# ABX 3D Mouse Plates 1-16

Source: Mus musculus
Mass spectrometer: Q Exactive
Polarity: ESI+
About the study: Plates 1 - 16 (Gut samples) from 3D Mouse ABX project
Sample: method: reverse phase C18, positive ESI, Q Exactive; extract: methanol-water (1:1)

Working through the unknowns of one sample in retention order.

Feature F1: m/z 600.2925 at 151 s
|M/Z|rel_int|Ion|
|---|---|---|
|70.0655|8|C4H8N+|
|72.0811|12|C4H10N+|
|84.0810|5|C5H10N+|
|86.0965|5|C5H12N+|
|110.0716|6|C5H8N3+|
|129.1022|4|C6H13N2O+|
|147.0442|100|C9H7O2+|
|203.1180|6|C12H15N2O+|
|204.1021|44|C12H14NO2+|
|274.1921|6|C16H24N3O+|
|292.2003|10||
|438.2382|4|C25H32N3O4+|
|454.2554|12|C22H36N3O7+|
|600.2891|14|C31H42N3O9+ precursor|
Call: Best ion formula, uncertain: C31H42N3O9+. Estimated probability 0.59.

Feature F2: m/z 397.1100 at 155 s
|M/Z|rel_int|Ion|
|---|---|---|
|60.0449|6|C2H6NO+|
|70.0656|58|C4H8N+|
|72.0811|59|C4H10N+|
|84.0446|13|C4H6NO+|
|84.0809|40|C5H10N+|
|86.0966|100|C5H12N+|
|88.0399|6|C3H6NO2+|
|110.0715|27|C5H8N3+|
|120.0811|32|C8H10N+|
|129.1025|42|C6H13N2O+|
|136.0762|35|C8H10NO+|
|155.0315|9|C5H8NaO4+|
|198.8569|7||
|213.1255|9||
|265.0703|11|C12H10N4NaO2+|
|397.1130|36|C17H18N4NaO6+ precursor|
Call: Likely formula C17H18N4O6 ([M+Na]+, ion C17H18N4NaO6+). This ion alone may not settle the call. Estimated probability 0.76.

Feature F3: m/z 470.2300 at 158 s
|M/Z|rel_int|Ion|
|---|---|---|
|70.0654|93|C4H8N+|
|72.0811|72|C4H10N+|
|84.0447|16|C4H6NO+|
|84.0809|29|C5H10N+|
|86.0967|100|C5H12N+|
|102.0550|11|C4H8NO2+|
|110.0716|25|C5H8N3+|
|116.0707|14|C5H10NO2+|
|120.0811|16|C8H10N+|
|129.1022|44|C6H13N2O+|
|136.0757|13|C8H10NO+|
|155.1174|10|C8H15N2O+|
|163.0392|13|C9H7O3+|
|212.9919|7||
|220.0974|15|C12H14NO3+|
|245.7529|7||
|308.1971|12|C16H26N3O3+|
|427.9073|8||
Call: Likely formula C25H31N3O6 ([M+H]+, ion C25H32N3O6+). A better scan would help confirm this. Estimated probability 0.80.
Possible structures for C25H31N3O6 [M+H]+ (probability): NCCCCN(CCCNC(=O)C=Cc1ccc(O)c(O)c1)C(=O)C=Cc1ccc(O)c(O)c1 (9%); NCCCCNCCCN(C(=O)C=Cc1ccc(O)c(O)c1)C(=O)C=Cc1ccc(O)c(O)c1 (3%); NCCCN(CCCCNC(=O)C=Cc1ccc(O)c(O)c1)C(=O)C=Cc1ccc(O)c(O)c1 (3%); not listed (85%)

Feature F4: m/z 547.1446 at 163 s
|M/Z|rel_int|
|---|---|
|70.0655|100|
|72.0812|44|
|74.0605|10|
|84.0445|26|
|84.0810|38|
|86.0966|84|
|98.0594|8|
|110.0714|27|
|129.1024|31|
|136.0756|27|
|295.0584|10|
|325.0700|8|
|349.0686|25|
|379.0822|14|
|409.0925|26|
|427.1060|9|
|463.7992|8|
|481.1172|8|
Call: By mass alone: 129.1024 C6H13N2O+, 86.0966 C5H12N+, 84.0810 C5H10N+, 84.0445 C4H6NO+, 74.0605 C3H8NO+, 72.0812 C4H10N+, 70.0655 C4H8N+.

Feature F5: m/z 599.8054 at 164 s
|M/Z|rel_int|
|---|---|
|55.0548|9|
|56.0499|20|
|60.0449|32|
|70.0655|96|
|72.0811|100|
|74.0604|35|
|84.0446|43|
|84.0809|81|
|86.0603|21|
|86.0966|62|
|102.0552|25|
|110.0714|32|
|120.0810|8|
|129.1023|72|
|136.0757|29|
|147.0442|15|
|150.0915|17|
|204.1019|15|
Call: By mass alone: 150.0915 C9H12NO+, 120.0810 C8H10N+, 102.0552 C4H8NO2+, 86.0966 C5H12N+, 86.0603 C4H8NO+, 84.0809 C5H10N+, 84.0446 C4H6NO+, 74.0604 C3H8NO+, 72.0811 C4H10N+, 70.0655 C4H8N+, 60.0449 C2H6NO+, 56.0499 C3H6N+, 55.0548 C4H7+.

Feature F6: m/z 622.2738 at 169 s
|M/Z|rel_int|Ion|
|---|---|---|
|70.0655|34|C4H8N+|
|72.0811|28|C4H10N+|
|74.0604|5|C3H8NO+|
|84.0445|6|C4H6NO+|
|84.0809|12|C5H10N+|
|86.0965|36|C5H12N+|
|101.0712|6|C4H9N2O+|
|102.0551|6|C4H8NO2+|
|110.0712|7|C5H8N3+|
|129.1024|15|C6H13N2O+|
|136.0763|6|C8H10NO+|
|460.2221|16|C25H31N3NaO4+|
|502.2321|100||
|503.2365|14||
|622.2751|22|C31H41N3NaO9+ precursor|
Call: Best ion formula, uncertain: C31H41N3NaO9+. This ion alone may not settle the call. Estimated probability 0.73.

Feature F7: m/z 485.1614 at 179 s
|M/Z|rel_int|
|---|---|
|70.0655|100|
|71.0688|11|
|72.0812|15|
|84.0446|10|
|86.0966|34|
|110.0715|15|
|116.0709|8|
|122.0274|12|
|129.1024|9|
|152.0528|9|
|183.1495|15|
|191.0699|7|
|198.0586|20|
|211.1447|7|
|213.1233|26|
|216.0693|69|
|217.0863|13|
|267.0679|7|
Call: By mass alone: 129.1024 C6H13N2O+, 116.0709 C5H10NO2+, 86.0966 C5H12N+, 84.0446 C4H6NO+, 72.0812 C4H10N+, 70.0655 C4H8N+.

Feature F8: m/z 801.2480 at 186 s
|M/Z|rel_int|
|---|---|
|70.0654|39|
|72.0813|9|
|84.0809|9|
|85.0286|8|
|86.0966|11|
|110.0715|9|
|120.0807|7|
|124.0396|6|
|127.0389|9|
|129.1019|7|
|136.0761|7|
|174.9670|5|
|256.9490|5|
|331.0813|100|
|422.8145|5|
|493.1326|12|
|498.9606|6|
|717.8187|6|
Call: By mass alone: 136.0761 C8H10NO+, 124.0396 C6H6NO2+, 120.0807 C8H10N+, 86.0966 C5H12N+, 85.0286 C4H5O2+, 84.0809 C5H10N+, 72.0813 C4H10N+, 70.0654 C4H8N+.

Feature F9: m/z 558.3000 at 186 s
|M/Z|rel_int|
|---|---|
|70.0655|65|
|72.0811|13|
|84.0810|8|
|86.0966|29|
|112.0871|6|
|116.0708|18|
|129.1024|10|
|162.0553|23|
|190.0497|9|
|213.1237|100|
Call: By mass alone: 129.1024 C6H13N2O+, 116.0708 C5H10NO2+, 86.0966 C5H12N+, 84.0810 C5H10N+, 72.0811 C4H10N+, 70.0655 C4H8N+. Formula candidates: C30H44N3O5S+ 0.10.

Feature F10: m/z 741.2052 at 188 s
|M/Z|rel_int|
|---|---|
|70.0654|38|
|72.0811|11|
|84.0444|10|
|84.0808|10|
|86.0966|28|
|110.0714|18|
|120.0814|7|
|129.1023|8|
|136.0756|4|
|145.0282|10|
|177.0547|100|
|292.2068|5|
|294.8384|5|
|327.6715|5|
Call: By mass alone: 120.0814 C8H10N+, 86.0966 C5H12N+, 84.0808 C5H10N+, 84.0444 C4H6NO+, 72.0811 C4H10N+, 70.0654 C4H8N+.

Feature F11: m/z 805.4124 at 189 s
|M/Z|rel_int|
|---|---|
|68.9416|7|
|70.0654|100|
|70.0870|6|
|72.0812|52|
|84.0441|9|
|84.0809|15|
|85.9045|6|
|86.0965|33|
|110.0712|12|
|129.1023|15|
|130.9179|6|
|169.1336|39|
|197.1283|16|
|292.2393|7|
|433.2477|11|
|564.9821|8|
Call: By mass alone: 110.0712 C5H8N3+, 86.0965 C5H12N+, 84.0809 C5H10N+, 84.0441 C4H6NO+, 72.0812 C4H10N+, 70.0654 C4H8N+.

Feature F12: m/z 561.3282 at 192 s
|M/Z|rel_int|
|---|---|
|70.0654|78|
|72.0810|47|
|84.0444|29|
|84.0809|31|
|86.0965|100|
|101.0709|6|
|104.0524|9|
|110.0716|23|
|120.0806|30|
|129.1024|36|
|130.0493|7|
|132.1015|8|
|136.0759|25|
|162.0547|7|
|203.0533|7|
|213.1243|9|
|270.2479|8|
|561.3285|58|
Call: By mass alone: 136.0759 C8H10NO+, 130.0493 C5H8NO3+, 129.1024 C6H13N2O+, 120.0806 C8H10N+, 101.0709 C4H9N2O+, 86.0965 C5H12N+, 84.0809 C5H10N+, 84.0444 C4H6NO+, 72.0810 C4H10N+, 70.0654 C4H8N+. Formula candidates: C29H45N4O7+ 0.09.

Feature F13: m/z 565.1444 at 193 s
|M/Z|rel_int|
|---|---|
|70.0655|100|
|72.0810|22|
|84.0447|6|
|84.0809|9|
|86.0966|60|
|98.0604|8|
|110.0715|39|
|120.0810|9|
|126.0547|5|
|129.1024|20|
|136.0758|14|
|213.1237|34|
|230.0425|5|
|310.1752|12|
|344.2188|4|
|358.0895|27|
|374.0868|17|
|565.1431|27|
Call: By mass alone: 129.1024 C6H13N2O+, 120.0810 C8H10N+, 98.0604 C5H8NO+, 86.0966 C5H12N+, 84.0809 C5H10N+, 84.0447 C4H6NO+, 72.0810 C4H10N+, 70.0655 C4H8N+.

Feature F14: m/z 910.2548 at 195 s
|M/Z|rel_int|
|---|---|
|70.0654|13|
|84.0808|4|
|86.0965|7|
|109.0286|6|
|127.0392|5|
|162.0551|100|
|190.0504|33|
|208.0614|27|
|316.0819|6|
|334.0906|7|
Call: By mass alone: 109.0286 C6H5O2+, 86.0965 C5H12N+, 70.0654 C4H8N+.

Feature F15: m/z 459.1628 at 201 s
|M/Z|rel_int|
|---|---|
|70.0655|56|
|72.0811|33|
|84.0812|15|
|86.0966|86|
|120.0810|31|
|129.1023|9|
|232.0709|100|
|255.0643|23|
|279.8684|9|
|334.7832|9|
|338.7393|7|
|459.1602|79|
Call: By mass alone: 120.0810 C8H10N+, 86.0966 C5H12N+, 84.0812 C5H10N+, 72.0811 C4H10N+, 70.0655 C4H8N+.

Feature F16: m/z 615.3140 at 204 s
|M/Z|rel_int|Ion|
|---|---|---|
|70.0655|54|C4H8N+|
|72.0811|36|C4H10N+|
|84.0446|20|C4H6NO+|
|84.0810|11|C5H10N+|
|86.0965|76|C5H12N+|
|101.0710|6|C4H9N2O+|
|110.0712|22|C5H8N3+|
|116.0708|23|C5H10NO2+|
|120.0808|100|C8H10N+|
|121.0839|7||
|129.0657|6|C5H9N2O2+|
|129.1022|25|C6H13N2O+|
|136.0750|10|C8H10NO+|
|146.0606|6|C9H8NO+|
|151.9105|6||
|240.0987|29||
|359.1701|6||
|387.1680|32||
Call: Best ion formula, uncertain: C33H44N4NaO6+. This spectrum alone may not be enough to confirm it. Estimated probability 0.61.
Possible structures for C33H44N4O6 [M+Na]+ (probability): Urobilinogen, CCC1=C(C)C(Cc2[nH]c(Cc3[nH]c(CC4NC(=O)C(C)=C4CC)c(C)c3CCC(=O)O)c(CCC(=O)O)c2C)NC1=O (30%); CCC1=C(C)C(Cc2[nH]c(Cc3[nH]c(CC4NC(=O)C(CC)=C4C)c(C)c3CCC(=O)O)c(CCC(=O)O)c2C)NC1=O (5%); not listed (65%)

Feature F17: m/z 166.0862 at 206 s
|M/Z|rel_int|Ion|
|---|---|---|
|84.9599|25||
|102.9703|7||
|120.0809|100|C8H10N+ (loss of CH2O2)|
|142.9675|10||
Call: Best ion formula, uncertain: C9H12NO2+. Possibly formed in the source. Estimated probability 0.65.

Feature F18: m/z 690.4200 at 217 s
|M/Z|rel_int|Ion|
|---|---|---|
|70.0656|39|C4H8N+|
|72.0811|25|C4H10N+|
|84.0446|5|C4H6NO+|
|84.0810|12|C5H10N+|
|86.0966|100|C5H12N+|
|100.9148|5||
|110.0715|9|C5H8N3+|
|120.0810|11|C8H10N+|
|129.1022|21|C6H13N2O+|
|136.0759|6|C8H10NO+|
|148.8564|5||
|159.0929|6||
|186.0877|7|C7H12N3O3+|
|199.1809|8|C11H23N2O+|
|271.1763|8|C12H23N4O3+|
|299.1723|19||
|359.9665|5||
|384.2646|6||
Call: Best ion formula, uncertain: C32H57N7NaO8+. This ion alone may not settle the call. Estimated probability 0.71.

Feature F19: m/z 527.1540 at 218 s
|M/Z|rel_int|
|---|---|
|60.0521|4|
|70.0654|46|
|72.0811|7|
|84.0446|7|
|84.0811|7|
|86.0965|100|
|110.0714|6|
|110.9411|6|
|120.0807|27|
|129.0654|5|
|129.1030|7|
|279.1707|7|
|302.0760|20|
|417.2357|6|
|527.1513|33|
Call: By mass alone: 129.1030 C6H13N2O+, 129.0654 C5H9N2O2+, 120.0807 C8H10N+, 86.0965 C5H12N+, 84.0811 C5H10N+, 84.0446 C4H6NO+, 72.0811 C4H10N+, 70.0654 C4H8N+.

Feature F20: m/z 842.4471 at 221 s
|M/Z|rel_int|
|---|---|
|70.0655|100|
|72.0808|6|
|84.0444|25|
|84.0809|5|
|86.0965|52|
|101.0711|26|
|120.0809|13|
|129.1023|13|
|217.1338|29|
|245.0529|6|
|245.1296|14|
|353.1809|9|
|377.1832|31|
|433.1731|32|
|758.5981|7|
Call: By mass alone: 120.0809 C8H10N+, 101.0711 C4H9N2O+, 86.0965 C5H12N+, 84.0809 C5H10N+, 84.0444 C4H6NO+, 72.0808 C4H10N+, 70.0655 C4H8N+.

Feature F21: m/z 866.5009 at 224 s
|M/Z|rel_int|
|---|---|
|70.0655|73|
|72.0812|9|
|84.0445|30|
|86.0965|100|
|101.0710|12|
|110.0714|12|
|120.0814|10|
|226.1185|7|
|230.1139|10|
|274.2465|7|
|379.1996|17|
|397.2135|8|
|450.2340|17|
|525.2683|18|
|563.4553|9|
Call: By mass alone: 120.0814 C8H10N+, 101.0710 C4H9N2O+, 86.0965 C5H12N+, 84.0445 C4H6NO+, 72.0812 C4H10N+, 70.0655 C4H8N+.

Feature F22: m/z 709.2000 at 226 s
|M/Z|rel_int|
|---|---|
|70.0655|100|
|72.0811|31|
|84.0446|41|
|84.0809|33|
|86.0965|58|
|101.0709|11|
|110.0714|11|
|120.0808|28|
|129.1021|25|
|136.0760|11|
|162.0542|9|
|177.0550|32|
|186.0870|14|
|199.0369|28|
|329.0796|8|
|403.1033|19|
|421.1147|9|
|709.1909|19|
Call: By mass alone: 136.0760 C8H10NO+, 120.0808 C8H10N+, 101.0709 C4H9N2O+, 86.0965 C5H12N+, 84.0809 C5H10N+, 84.0446 C4H6NO+, 72.0811 C4H10N+, 70.0655 C4H8N+. Formula candidates: C21H37N6O21+ 0.13.

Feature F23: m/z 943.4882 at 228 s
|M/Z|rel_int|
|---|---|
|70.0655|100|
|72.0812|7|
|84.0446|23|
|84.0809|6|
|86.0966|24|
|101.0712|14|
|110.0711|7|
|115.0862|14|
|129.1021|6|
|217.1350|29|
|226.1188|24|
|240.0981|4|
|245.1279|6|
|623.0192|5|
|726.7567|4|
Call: By mass alone: 115.0862 C5H11N2O+, 110.0711 C5H8N3+, 101.0712 C4H9N2O+, 86.0966 C5H12N+, 84.0809 C5H10N+, 84.0446 C4H6NO+, 72.0812 C4H10N+, 70.0655 C4H8N+.

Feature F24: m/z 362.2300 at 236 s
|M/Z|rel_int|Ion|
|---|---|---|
|86.0962|19|C5H12N+|
|131.0854|5|C10H11+|
|185.0963|5|C13H13O+|
|185.1324|11|C14H17+|
|203.1436|10|C14H19O+|
|213.1276|16|C15H17O+|
|231.1384|100|C15H19O2+|
|232.1417|5||
|316.2274|4|C20H30NO2+ (loss of CH2O2)|
Call: Best ion formula, uncertain: C21H32NO4+. Estimated probability 0.76.

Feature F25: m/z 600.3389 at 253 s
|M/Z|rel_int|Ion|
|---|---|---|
|61.0603|4||
|70.0655|100|C4H8N+|
|72.0812|6|C4H10N+|
|84.0445|6|C4H6NO+|
|84.0811|10|C5H10N+|
|85.0676|4||
|86.0967|54|C5H12N+|
|87.1001|5||
|110.0707|4|C5H8N3+|
|120.0808|7|C8H10N+|
|129.1021|7|C6H13N2O+|
|139.8608|4||
|263.1391|75|C14H19N2O3+|
|524.5642|5||
Call: Best ion formula, uncertain: C31H46N5O7+. Estimated probability 0.66.
